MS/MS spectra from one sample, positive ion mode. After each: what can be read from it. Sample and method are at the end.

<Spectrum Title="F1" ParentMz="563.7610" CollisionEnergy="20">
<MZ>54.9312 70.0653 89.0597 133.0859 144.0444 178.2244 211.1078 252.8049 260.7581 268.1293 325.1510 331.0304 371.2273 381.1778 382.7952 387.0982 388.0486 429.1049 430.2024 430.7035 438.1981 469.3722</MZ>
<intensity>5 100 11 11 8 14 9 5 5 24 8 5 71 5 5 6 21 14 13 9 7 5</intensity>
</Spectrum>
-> Small ions: 133.0859 C6H13O3+, 89.0597 C4H9O2+, 70.0653 C4H8N+. Formula: undetermined. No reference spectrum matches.

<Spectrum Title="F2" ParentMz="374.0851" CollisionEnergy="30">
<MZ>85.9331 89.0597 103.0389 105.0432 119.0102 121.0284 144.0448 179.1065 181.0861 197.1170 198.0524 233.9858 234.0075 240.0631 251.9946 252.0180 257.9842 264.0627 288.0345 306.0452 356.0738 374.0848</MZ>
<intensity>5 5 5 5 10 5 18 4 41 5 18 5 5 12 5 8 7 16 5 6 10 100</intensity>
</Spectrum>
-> C16H17NNaO8+; most likely C16H17NO8 as [M+Na]+. No structure assigned. This scan alone may not settle the call.
Fragment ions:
  m/z 374.0848 C16H17NNaO8+ (precursor)
  m/z 356.0738 C16H15NNaO7+ (H2O lost)
  m/z 264.0627 C14H11NNaO3+
  m/z 240.0631 C12H11NNaO3+
  m/z 198.0524 C10H9NNaO2+
  m/z 181.0861 C10H13O3+
  m/z 179.1065 C11H15O2+
  m/z 144.0448 C9H6NO+
  m/z 121.0284 C7H5O2+
  m/z 119.0102 C5H4NaO2+
  m/z 103.0389 C4H7O3+
  m/z 89.0597 C4H9O2+

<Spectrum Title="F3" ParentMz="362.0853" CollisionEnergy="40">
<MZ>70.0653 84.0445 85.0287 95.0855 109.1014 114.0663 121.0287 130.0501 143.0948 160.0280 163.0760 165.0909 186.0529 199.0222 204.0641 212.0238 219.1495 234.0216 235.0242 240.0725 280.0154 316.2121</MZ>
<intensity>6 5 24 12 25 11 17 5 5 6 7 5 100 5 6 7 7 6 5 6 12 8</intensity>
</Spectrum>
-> C15H17NNaO8+; most likely C15H17NO8 as [M+Na]+. No structure assigned. Likely class: Organooxygen compounds. This scan alone may not settle the call.
Fragment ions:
  m/z 240.0725 C7H14NO8+
  m/z 235.0242 C11H7O6+
  m/z 234.0216 C5H9NNaO8+
  m/z 204.0641 C9H11NNaO3+
  m/z 199.0222 C6H8NaO6+
  m/z 186.0529 C9H9NNaO2+
  m/z 165.0909 C10H13O2+
  m/z 163.0760 C10H11O2+
  m/z 130.0501 C5H8NO3+
  m/z 121.0287 C7H5O2+
  m/z 109.1014 C8H13+
  m/z 95.0855 C7H11+
  m/z 85.0287 C4H5O2+
  m/z 84.0445 C4H6NO+
  m/z 70.0653 C4H8N+

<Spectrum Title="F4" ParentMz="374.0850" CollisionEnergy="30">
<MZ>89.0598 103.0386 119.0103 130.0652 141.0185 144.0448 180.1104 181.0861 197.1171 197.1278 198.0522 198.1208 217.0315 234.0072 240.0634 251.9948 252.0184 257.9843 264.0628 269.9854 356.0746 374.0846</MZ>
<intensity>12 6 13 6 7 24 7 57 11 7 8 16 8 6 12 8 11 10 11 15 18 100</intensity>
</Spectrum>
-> C16H17NNaO8+; most likely C16H17NO8 as [M+Na]+. No structure assigned. This scan alone may not settle the call.
Fragment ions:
  m/z 374.0846 C16H17NNaO8+ (precursor)
  m/z 356.0746 C16H15NNaO7+ (H2O lost)
  m/z 264.0628 C14H11NNaO3+
  m/z 240.0634 C12H11NNaO3+
  m/z 217.0315 C6H10NaO7+
  m/z 198.0522 C10H9NNaO2+
  m/z 181.0861 C10H13O3+
  m/z 144.0448 C9H6NO+
  m/z 141.0185 C6H5O4+
  m/z 130.0652 C9H8N+
  m/z 119.0103 C5H4NaO2+
  m/z 103.0386 C4H7O3+
  m/z 89.0598 C4H9O2+

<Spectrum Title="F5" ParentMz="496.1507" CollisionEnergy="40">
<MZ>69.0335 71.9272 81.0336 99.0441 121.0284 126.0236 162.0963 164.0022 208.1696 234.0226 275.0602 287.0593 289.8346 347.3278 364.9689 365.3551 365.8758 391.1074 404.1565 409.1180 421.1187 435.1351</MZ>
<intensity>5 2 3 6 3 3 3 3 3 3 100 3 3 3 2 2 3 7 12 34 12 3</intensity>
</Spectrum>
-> Best ion formula, uncertain: C20H26N5O8S+. Likely class: Pteridines and derivatives.
Fragment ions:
  m/z 421.1187 C18H21N4O6S+ (C2H5NO2 lost)
  m/z 409.1180 C17H21N4O6S+ (C3H5NO2 lost)
  m/z 404.1565 C18H22N5O6+ (C2H4O2S lost)
  m/z 391.1074 C17H19N4O5S+
  m/z 275.0602 C12H11N4O2S+
  m/z 99.0441 C5H7O2+
  m/z 69.0335 C4H5O+

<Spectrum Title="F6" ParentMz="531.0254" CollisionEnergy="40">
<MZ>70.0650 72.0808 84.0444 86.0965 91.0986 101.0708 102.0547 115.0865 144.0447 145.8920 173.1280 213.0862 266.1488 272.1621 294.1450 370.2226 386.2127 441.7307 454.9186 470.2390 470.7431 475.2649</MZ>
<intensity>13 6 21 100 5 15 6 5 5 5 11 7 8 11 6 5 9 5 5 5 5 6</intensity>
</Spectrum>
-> Small ions: 102.0547 C4H8NO2+, 101.0708 C4H9N2O+, 86.0965 C5H12N+, 84.0444 C4H6NO+, 72.0808 C4H10N+, 70.0650 C4H8N+. Formula: undetermined. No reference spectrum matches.

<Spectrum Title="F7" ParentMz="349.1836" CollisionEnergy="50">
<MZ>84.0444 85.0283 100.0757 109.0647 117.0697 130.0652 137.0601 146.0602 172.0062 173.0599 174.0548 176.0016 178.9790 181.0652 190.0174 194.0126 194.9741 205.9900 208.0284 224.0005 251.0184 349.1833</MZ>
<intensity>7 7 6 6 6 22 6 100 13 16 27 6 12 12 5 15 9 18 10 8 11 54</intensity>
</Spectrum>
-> Best ion formula, uncertain: C14H30NaO8+. This ion alone may not settle the call. Some main peaks are unassigned, so the spectrum may be mixed.

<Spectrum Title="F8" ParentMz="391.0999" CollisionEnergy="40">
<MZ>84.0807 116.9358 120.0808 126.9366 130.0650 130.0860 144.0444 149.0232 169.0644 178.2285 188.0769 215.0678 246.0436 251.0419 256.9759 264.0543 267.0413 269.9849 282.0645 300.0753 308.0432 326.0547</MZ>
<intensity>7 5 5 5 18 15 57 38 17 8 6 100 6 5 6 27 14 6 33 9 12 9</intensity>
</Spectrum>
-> Best ion formula, uncertain: C17H20NaO9+. This scan alone may not settle the call. Some main peaks are unassigned, so the spectrum may be mixed.

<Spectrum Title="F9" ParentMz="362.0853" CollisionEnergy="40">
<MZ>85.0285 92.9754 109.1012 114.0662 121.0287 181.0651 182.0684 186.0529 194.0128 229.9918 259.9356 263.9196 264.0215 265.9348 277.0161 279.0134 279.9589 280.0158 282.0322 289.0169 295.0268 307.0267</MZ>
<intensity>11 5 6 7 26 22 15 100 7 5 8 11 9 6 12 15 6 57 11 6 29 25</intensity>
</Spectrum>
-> C15H17NNaO8+; most likely C15H17NO8 as [M+Na]+. No structure assigned. Likely class: Organooxygen compounds. This scan alone may not settle the call.
Fragment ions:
  m/z 279.0134 C12H7O8+ (C3H10NNa lost)
  m/z 229.9918 C5H5NNaO8+
  m/z 186.0529 C9H9NNaO2+
  m/z 181.0651 C13H9O+
  m/z 121.0287 C7H5O2+
  m/z 109.1012 C8H13+
  m/z 85.0285 C4H5O2+

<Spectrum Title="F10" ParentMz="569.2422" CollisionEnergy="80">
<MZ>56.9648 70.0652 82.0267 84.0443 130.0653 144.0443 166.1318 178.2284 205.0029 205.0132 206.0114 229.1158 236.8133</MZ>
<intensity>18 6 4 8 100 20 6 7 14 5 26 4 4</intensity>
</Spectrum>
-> Small ions: 144.0443 C9H6NO+, 130.0653 C9H8N+, 84.0443 C4H6NO+, 70.0652 C4H8N+. Formula: undetermined. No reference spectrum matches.

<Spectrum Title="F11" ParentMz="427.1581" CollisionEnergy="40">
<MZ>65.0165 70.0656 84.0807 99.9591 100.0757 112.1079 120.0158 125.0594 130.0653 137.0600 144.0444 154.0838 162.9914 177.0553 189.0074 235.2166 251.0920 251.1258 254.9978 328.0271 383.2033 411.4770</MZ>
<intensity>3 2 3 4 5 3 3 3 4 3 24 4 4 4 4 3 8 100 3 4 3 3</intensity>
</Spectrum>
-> Best ion formula, uncertain: C18H28NaO10+.
Fragment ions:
  m/z 251.1258 C12H20NaO4+
  m/z 251.0920 C13H15O5+

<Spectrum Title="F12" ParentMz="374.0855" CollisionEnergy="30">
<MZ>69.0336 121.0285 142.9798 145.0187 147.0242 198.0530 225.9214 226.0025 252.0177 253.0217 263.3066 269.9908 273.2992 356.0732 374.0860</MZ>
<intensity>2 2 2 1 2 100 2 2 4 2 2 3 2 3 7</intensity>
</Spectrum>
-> C16H17NNaO8+; most likely C16H17NO8 as [M+Na]+. No structure assigned. This scan alone may not settle the call.
Fragment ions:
  m/z 374.0860 C16H17NNaO8+ (precursor)
  m/z 198.0530 C10H9NNaO2+

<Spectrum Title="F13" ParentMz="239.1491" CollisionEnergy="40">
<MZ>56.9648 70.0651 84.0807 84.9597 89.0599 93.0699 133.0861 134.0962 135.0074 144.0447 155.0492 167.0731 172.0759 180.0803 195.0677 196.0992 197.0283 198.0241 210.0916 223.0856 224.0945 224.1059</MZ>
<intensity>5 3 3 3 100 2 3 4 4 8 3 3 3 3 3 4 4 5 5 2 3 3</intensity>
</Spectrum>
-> [M+H]+ of C10H22O6; a weak lead is pentaethylene glycol, OCCOCCOCCOCCOCCO or something close to it. Likely class: Organooxygen compounds.
Structure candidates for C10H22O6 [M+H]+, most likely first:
  0.43 pentaethylene glycol, OCCOCCOCCOCCOCCO
  0.57 none of these
Fragment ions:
  m/z 89.0599 C4H9O2+

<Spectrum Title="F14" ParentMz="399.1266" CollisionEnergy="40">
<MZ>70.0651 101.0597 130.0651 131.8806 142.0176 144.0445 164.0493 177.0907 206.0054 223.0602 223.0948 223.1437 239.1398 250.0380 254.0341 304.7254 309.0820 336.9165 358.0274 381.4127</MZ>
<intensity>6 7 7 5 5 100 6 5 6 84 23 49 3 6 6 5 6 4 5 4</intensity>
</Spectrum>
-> Ion formula C16H24NaO10+; adduct and structure open. This scan alone may not settle the call.

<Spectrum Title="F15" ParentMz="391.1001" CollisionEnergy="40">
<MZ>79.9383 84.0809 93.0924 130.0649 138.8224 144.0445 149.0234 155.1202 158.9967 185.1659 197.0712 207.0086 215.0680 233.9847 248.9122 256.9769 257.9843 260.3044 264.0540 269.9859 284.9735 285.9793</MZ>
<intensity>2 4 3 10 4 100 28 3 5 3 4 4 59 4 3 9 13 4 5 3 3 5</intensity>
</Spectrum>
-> Best ion formula, uncertain: C17H20NaO9+. This scan alone may not settle the call. Some main peaks are unassigned, so the spectrum may be mixed.

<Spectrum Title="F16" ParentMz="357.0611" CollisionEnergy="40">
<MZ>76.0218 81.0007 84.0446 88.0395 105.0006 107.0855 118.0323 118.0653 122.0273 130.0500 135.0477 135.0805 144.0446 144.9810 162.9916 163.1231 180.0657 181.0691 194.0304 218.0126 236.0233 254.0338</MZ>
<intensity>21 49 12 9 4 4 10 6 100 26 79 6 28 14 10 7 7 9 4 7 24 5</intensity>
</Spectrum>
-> C11H21N2O5S3+; most likely C11H20N2O5S3 as [M+H]+. No structure assigned. Likely class: Carboxylic acids and derivatives. This scan alone may not settle the call.
Structure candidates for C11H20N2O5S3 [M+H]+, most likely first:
  0.13 CC(=O)NC(CSC(=S)NCCCCS(C)(=O)=O)C(=O)O (in silico)
  0.87 none of these
Fragment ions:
  m/z 254.0338 C8H16NO2S3+
  m/z 236.0233 C8H14NOS3+
  m/z 194.0304 C6H12NO2S2+
  m/z 181.0691 C10H13OS+
  m/z 180.0657 C9H10NO3+
  m/z 163.1231 C10H15N2+
  m/z 144.0446 C9H6NO+
  m/z 135.0805 C9H11O+
  m/z 135.0477 C5H11O2S+
  m/z 130.0500 C5H8NO3+
  m/z 122.0273 C3H8NO2S+
  m/z 118.0653 C8H8N+
  m/z 118.0323 C4H8NOS+
  m/z 107.0855 C8H11+
  m/z 88.0395 C3H6NO2+
  m/z 84.0446 C4H6NO+
  m/z 81.0007 CH5O2S+
  m/z 76.0218 C2H6NS+

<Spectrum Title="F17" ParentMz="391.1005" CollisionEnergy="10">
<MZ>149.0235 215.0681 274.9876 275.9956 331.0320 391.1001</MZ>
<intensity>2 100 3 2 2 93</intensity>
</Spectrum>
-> Best ion formula, uncertain: C17H20NaO9+.
Fragment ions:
  m/z 391.1001 C17H20NaO9+ (precursor)
  m/z 215.0681 C11H12NaO3+

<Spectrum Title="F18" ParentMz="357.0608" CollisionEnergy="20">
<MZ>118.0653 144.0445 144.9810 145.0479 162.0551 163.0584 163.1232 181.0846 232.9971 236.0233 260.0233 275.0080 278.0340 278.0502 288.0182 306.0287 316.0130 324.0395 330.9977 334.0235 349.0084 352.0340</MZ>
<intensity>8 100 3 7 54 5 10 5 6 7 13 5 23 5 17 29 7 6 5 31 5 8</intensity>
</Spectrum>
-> C11H21N2O5S3+; most likely C11H20N2O5S3 as [M+H]+. No structure assigned. Likely class: Carboxylic acids and derivatives. This scan alone may not settle the call.
Structure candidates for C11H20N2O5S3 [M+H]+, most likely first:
  0.13 CC(=O)NC(CSC(=S)NCCCCS(C)(=O)=O)C(=O)O (in silico)
  0.87 none of these
Fragment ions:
  m/z 278.0340 C10H16NO2S3+ (CH5NO3 lost)
  m/z 275.0080 C7H15O5S3+ (C4H6N2 lost)
  m/z 260.0233 C10H14NOS3+ (CH7NO4 lost)
  m/z 236.0233 C8H14NOS3+
  m/z 232.9971 C5H13O4S3+
  m/z 163.1232 C10H15N2+
  m/z 162.0551 C9H8NO2+
  m/z 144.0445 C9H6NO+
  m/z 118.0653 C8H8N+

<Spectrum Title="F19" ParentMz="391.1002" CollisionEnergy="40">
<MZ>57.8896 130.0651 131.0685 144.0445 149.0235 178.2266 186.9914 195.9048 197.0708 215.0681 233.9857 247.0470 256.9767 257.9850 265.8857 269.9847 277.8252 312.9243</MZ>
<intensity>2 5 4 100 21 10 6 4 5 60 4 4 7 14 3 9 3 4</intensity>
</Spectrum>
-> Best ion formula, uncertain: C17H20NaO9+. This scan alone may not settle the call. Some main peaks are unassigned, so the spectrum may be mixed.

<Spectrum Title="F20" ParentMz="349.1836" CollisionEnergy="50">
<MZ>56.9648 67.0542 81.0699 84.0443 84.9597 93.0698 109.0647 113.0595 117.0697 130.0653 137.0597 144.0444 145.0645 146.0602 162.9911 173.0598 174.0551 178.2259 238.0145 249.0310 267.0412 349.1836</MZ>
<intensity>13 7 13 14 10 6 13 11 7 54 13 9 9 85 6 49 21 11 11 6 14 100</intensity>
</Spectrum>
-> Ion formula C14H30NaO8+; adduct and structure open. This ion alone may not settle the call. Some main peaks are unassigned, so the spectrum may be mixed.

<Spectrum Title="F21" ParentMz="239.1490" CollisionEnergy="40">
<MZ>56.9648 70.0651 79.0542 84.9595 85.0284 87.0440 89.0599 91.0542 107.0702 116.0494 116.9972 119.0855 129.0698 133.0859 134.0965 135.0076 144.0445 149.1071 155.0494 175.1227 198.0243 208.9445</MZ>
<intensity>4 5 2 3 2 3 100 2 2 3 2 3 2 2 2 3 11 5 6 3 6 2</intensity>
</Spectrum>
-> [M+H]+ of C10H22O6; a weak lead is pentaethylene glycol, OCCOCCOCCOCCOCCO or something close to it. Likely class: Organooxygen compounds.
Structure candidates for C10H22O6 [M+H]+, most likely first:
  0.43 pentaethylene glycol, OCCOCCOCCOCCOCCO
  0.57 none of these
Fragment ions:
  m/z 89.0599 C4H9O2+

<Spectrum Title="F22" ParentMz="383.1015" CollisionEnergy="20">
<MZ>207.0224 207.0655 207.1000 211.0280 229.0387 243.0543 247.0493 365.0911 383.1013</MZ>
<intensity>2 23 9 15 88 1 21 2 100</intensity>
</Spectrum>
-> Formula candidates: C15H19N4O6S+, score 0.08. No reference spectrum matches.

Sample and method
Source given for the study: Homo sapiens
Study: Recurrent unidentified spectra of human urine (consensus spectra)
